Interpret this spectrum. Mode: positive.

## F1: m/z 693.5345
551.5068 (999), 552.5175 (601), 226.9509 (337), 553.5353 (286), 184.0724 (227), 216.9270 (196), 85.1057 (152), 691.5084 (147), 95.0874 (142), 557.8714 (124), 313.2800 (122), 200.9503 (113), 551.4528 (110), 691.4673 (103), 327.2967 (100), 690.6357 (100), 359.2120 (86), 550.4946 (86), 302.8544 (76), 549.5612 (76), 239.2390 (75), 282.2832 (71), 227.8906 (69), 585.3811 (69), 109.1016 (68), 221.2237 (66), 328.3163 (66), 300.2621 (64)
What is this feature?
Neutral losses: C2H8NO4P to 552.5175. Fragments with one fitting formula: 109.1016 C8H13+. Retention 6.7 min.

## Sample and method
Instrument: maXis
Method: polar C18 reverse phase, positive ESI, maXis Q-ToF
Run type: blank
Title: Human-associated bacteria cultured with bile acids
